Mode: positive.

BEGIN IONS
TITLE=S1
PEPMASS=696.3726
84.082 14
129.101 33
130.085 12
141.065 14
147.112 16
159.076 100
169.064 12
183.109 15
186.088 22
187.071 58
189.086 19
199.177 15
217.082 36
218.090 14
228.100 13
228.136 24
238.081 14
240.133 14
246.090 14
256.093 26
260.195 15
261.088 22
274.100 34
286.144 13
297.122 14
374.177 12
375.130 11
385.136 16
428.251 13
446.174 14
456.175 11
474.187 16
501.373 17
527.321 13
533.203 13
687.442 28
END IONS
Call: Low-mass fragments fit 147.112 C6H15N2O2+, 141.065 C6H9N2O2+. No confident formula. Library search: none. Retention time: 385 s.

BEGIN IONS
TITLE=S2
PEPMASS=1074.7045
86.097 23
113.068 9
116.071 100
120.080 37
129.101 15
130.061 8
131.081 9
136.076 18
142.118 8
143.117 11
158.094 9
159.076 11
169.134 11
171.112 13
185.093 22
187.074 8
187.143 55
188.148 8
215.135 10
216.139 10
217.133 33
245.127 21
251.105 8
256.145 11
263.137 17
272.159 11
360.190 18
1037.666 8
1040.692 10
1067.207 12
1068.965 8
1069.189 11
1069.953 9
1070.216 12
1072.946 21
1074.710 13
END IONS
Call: Low-mass fragments fit 143.117 C7H15N2O+, 136.076 C8H10NO+, 116.071 C5H10NO2+, 86.097 C5H12N+. Commonly read as 136.076 (tyrosine immonium), 86.097 (leucine or isoleucine immonium), though other structures fit. No confident formula. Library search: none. Retention time: 387 s.

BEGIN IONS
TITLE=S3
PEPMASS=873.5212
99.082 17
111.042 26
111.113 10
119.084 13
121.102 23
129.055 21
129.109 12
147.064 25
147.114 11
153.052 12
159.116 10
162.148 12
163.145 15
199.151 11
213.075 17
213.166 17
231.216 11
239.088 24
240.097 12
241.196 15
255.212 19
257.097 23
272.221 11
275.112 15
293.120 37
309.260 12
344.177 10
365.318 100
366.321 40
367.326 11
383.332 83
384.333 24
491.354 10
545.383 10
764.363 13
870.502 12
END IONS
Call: Tentative composition C45H77O16+. A better scan would help confirm this. Retention time: 397 s.

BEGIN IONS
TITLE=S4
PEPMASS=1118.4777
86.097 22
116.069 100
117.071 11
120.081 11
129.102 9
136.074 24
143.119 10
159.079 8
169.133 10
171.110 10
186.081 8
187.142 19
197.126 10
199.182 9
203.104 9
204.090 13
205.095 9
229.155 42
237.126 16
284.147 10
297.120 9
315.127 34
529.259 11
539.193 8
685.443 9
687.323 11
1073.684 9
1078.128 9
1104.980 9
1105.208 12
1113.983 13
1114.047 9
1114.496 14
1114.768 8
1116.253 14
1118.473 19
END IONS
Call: Low-mass fragments fit 169.133 C9H17N2O+, 116.069 C5H10NO2+. No confident formula. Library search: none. Retention time: 405 s.

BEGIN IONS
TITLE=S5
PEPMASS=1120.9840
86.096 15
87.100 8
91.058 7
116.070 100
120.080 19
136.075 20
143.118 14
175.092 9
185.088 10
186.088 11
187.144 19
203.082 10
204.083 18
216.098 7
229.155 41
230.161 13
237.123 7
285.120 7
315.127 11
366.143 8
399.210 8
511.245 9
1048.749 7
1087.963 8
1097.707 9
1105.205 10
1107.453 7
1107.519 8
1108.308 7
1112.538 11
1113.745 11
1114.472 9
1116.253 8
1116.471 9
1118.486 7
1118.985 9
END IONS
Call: Low-mass fragments fit 143.118 C7H15N2O+, 136.075 C8H10NO+, 116.070 C5H10NO2+, 86.096 C5H12N+. Commonly read as 136.075 (tyrosine immonium), though other structures fit. No confident formula. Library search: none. Retention time: 405 s.

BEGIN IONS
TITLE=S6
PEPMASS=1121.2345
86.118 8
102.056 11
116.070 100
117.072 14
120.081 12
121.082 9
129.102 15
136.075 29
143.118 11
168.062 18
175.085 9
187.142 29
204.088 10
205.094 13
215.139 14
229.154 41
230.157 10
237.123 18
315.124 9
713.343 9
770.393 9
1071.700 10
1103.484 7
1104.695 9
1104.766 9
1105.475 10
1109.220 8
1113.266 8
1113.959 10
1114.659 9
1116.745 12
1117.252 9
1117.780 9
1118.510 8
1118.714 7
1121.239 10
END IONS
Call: Low-mass fragments fit 143.118 C7H15N2O+, 116.070 C5H10NO2+. No confident formula. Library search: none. Retention time: 407 s.

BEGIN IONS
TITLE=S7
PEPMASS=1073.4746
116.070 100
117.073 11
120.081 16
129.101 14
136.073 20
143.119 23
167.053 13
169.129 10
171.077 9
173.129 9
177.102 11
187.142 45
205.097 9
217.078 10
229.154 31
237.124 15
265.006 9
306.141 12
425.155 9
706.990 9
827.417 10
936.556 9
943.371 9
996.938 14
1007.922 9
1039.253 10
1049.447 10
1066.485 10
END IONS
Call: Low-mass fragments fit 116.070 C5H10NO2+. No confident formula. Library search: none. Retention time: 425 s.

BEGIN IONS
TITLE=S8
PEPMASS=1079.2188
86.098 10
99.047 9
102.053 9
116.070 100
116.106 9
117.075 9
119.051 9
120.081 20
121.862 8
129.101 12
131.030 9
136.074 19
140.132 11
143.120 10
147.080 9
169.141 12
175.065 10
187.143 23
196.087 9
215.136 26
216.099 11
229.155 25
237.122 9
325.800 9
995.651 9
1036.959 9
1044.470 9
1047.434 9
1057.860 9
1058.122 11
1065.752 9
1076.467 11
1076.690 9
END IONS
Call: Low-mass fragments fit 116.070 C5H10NO2+. No confident formula. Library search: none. Retention time: 454 s.

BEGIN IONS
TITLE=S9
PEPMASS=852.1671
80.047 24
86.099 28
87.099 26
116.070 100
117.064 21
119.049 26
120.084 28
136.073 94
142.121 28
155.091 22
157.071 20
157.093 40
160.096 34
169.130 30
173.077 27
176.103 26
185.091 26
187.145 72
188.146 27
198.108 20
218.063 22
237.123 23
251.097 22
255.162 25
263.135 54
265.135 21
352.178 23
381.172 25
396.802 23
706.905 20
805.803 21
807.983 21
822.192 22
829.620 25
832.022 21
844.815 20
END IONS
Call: Low-mass fragments fit 155.091 C6H11N4O+, 116.070 C5H10NO2+. No confident formula. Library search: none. Retention time: 458 s.

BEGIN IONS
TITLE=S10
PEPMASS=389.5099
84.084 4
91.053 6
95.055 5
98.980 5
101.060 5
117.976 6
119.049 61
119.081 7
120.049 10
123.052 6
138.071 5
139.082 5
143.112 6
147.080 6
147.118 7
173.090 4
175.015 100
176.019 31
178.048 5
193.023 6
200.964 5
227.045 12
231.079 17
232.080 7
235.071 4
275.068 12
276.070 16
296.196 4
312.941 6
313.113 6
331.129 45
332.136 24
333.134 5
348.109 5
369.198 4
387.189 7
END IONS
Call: Low-mass fragments fit 119.081 C4H11N2O2+, 91.053 C7H7+. No confident formula. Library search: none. Retention time: 471 s.

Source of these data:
Organism: Solanum tuberosum
Acquired on: maXis Impact
Run details: material: potato tuber; method: C18 reversed-phase, positive polarity, maXis Impact; strain: Atlantic; flesh color: White; treatment: Steamed
Project: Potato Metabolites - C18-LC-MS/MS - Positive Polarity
